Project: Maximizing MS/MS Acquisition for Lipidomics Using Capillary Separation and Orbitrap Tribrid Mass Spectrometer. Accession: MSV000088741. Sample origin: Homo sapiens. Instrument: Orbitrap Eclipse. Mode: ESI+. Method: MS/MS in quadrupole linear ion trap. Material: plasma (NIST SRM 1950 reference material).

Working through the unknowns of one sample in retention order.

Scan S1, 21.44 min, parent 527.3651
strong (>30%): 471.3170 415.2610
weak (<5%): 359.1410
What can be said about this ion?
Ion formula probably C33H52O3P+. This scan alone may not settle the call.

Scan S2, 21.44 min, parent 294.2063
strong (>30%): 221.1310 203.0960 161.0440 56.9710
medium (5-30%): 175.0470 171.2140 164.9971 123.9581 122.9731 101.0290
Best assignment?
Ion formula probably C17H28NO3+. Some main peaks are unassigned, so the spectrum may be mixed.

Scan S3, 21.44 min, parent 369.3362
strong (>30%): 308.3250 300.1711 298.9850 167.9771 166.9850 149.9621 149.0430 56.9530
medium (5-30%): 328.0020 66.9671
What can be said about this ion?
Reads as siloxane background ion. This scan alone may not settle the call. (p = 0.93)

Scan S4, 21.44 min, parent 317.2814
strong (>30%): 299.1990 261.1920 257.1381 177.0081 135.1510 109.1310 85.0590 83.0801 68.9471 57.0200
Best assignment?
Ion formula probably C20H38NaO+. Another ion of the same compound would help confirm this. Some main peaks are unassigned, so the spectrum may be mixed.

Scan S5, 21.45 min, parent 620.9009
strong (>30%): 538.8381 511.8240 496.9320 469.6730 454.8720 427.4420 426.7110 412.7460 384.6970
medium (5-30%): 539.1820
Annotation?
Reads as inorganic or metal-containing ion. (p = 0.65)

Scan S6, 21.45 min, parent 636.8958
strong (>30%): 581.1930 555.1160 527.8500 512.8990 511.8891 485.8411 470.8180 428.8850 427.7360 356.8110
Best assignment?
Reads as inorganic or metal-containing ion. (p = 0.65)

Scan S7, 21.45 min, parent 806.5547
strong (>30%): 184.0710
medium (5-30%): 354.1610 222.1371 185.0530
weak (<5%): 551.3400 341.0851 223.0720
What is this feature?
Ion formula probably C42H81NO11P+.

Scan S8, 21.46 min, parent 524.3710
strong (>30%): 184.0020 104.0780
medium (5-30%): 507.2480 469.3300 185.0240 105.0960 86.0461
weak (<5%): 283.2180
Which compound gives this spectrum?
Ion formula probably C26H55NO7P+.

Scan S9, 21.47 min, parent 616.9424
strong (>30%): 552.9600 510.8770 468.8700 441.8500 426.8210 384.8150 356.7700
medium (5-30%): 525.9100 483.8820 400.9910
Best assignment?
Reads as inorganic or metal-containing ion. (p = 0.65)

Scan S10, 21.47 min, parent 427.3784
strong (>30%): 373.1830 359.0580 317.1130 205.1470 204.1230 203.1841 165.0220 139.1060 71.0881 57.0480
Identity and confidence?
The ion is C26H51O4+. This scan alone may not settle the call. Some main peaks are unassigned, so the spectrum may be mixed.

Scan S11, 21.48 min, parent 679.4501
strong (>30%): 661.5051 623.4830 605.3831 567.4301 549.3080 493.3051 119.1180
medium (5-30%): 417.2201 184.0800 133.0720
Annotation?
Ion formula probably C42H64O5P+. This scan alone may not settle the call. Some main peaks are unassigned, so the spectrum may be mixed.

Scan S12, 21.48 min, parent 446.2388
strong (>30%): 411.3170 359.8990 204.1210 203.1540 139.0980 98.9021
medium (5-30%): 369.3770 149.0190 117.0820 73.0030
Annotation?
Unassigned.

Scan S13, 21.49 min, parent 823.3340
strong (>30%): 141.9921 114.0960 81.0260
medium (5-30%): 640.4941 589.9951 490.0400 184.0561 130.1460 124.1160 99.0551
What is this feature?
No confident match or formula.

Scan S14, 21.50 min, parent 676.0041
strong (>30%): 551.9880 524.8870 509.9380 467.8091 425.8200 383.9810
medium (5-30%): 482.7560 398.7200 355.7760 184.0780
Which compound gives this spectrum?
Reads as inorganic or metal-containing ion. (p = 0.65)

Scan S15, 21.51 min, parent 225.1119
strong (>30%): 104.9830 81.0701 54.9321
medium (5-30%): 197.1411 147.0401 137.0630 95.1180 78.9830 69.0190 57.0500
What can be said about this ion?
The ion is C12H17O4+. This scan alone may not settle the call.

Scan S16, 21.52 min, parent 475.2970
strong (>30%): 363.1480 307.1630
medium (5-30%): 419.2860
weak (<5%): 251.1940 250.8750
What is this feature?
The ion is C28H44O4P+. This scan alone may not settle the call. Some main peaks are unassigned, so the spectrum may be mixed.

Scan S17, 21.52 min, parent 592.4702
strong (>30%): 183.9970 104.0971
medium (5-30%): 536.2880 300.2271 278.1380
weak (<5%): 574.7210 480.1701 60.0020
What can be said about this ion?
Ion formula probably C32H67NO6P+. This scan alone may not settle the call. Some main peaks are unassigned, so the spectrum may be mixed.

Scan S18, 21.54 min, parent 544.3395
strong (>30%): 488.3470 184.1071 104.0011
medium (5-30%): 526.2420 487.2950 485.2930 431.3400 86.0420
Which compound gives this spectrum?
Ion formula probably C28H51NO7P+. This scan alone may not settle the call.

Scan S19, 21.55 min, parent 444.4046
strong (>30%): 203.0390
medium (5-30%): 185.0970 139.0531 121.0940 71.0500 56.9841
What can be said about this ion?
The ion is C26H54NO4+. This scan alone may not settle the call. Some main peaks are unassigned, so the spectrum may be mixed.

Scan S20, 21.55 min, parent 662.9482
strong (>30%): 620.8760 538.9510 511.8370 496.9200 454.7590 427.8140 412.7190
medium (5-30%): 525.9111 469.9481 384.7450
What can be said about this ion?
Reads as inorganic or metal-containing ion. (p = 0.65)

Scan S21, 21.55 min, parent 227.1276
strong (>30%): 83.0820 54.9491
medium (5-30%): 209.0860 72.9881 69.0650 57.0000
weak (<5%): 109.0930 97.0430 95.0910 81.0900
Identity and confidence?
The ion is C12H19O4+. This scan alone may not settle the call. Some main peaks are unassigned, so the spectrum may be mixed.

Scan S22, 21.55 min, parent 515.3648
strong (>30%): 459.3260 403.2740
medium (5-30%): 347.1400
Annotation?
Ion C32H52O3P+, likely [M+H]+ of C32H51O3P; structure open. Likely class: Benzene and substituted derivatives. This scan alone may not settle the call. (p = 0.87).
Candidates for C32H51O3P [M+H]+, with the chance of each: Irgafos 38, CCOP(Oc1c(C)cc(C(C)(C)C)cc1C(C)(C)C)Oc1c(C)cc(C(C)(C)C)cc1C(C)(C)C: 17%; CCCCOP(Oc1ccc(C(C)(C)C)cc1C(C)(C)C)Oc1ccc(C(C)(C)C)cc1C(C)(C)C (in silico): 6%; tert-butyl bis(2,4-ditert-butylphenyl) phosphite, CC(C)(C)OP(Oc1ccc(C(C)(C)C)cc1C(C)(C)C)Oc1ccc(C(C)(C)C)cc1C(C)(C)C: 6%; something else: 71%

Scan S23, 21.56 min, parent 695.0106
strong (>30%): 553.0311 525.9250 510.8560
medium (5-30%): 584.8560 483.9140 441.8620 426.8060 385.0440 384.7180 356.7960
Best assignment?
Reads as inorganic or metal-containing ion. (p = 0.65)

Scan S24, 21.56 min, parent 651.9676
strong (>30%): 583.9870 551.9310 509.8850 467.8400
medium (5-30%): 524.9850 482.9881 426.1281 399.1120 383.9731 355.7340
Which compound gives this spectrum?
Reads as inorganic or metal-containing ion. (p = 0.65)

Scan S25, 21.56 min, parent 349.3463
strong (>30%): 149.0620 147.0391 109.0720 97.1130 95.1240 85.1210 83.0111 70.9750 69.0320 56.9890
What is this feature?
Unknown.

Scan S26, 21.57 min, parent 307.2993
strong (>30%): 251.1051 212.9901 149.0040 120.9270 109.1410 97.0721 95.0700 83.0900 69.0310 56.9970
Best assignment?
Not annotated.

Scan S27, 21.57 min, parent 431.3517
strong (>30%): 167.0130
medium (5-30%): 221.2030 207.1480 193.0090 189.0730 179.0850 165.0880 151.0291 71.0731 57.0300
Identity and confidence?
Ion formula probably C28H47O3+.

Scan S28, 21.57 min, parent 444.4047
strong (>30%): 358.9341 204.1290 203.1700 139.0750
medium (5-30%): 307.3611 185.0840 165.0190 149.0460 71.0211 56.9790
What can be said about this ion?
Ion formula probably C26H54NO4+. Some main peaks are unassigned, so the spectrum may be mixed.

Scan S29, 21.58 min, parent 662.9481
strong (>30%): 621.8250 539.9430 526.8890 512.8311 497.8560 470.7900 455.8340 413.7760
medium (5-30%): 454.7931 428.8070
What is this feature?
Reads as inorganic or metal-containing ion. (p = 0.65)

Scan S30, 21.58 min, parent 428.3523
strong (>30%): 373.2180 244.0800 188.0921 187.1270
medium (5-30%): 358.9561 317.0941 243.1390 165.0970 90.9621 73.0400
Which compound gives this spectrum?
The ion is C28H46NO2+. This scan alone may not settle the call. Some main peaks are unassigned, so the spectrum may be mixed.

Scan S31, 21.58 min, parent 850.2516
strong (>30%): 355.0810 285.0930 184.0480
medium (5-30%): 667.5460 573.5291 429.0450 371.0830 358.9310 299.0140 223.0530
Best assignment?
Reads as siloxane background ion. This scan alone may not settle the call. (p = 0.93)

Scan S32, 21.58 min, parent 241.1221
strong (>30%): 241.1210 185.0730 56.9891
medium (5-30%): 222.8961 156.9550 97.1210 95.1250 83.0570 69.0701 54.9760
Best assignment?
Not annotated.

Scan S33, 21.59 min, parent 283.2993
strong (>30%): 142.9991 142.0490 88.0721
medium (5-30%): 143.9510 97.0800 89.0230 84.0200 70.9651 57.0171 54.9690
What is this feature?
The ion is C19H39O+. This scan alone may not settle the call. Some main peaks are unassigned, so the spectrum may be mixed.

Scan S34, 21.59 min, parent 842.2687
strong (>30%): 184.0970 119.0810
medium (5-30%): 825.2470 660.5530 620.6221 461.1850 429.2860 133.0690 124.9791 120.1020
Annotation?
Unknown.
